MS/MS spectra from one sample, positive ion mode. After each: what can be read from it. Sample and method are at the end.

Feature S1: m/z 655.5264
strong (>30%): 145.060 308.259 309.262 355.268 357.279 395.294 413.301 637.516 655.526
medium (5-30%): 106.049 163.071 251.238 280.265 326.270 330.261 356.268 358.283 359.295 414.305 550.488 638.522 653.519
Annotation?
Tentatively CC(C)CCCCCCCCCCCC(=O)OC(CCCCCCCCCCCC(C)C)CC(=O)NCC(=O)NC(CO)C(=O)O or a related isomer (C37H70N2O7, [M+H]+). Likely class: Carboxylic acids and derivatives. Estimated probability 0.52. It comes off at 562 s.
Fragment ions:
- 638.522 = C37H70N2O6+•
- 637.516 = C37H69N2O6+ loss of H2O
- 413.301 = C22H41N2O5+
- 359.295 = C24H39O2+
- 357.279 = C24H37O2+
- 326.270 = C19H36NO3+
- 308.259 = C19H34NO2+
- 280.265 = C18H34NO+
- 251.238 = C17H31O+
- 163.071 = C5H11N2O4+
- 145.060 = C5H9N2O3+
- 106.049 = C3H8NO3+
Possible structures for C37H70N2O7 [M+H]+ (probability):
- CC(C)CCCCCCCCCCCC(=O)OC(CCCCCCCCCCCC(C)C)CC(=O)NCC(=O)NC(CO)C(=O)O (0.32)
- NAGlySer 15:0/17:0, CCCCCCCCCCCCCCC(=O)OC(CCCCCCCC)CCCCCCCC(=O)NCC(=O)NC(CO)C(=O)O (0.03)
- not listed (0.65)

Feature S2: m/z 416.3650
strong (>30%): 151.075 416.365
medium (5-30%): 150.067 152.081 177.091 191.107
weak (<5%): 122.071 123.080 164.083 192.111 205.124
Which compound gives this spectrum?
Tentative formulas, best first: C24H51NO2P+, score 0.11. It comes off at 563 s.

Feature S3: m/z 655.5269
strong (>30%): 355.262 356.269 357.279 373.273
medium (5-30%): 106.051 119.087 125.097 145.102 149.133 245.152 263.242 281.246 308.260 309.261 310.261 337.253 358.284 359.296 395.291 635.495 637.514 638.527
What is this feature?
Ion formula probably C42H71O5+. This scan alone may not settle the call. It comes off at 563 s.

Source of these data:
Source: Homo sapiens
Mass spectrometer: maXis
Run details: material: feces
Title: Danone fermentation study
Repository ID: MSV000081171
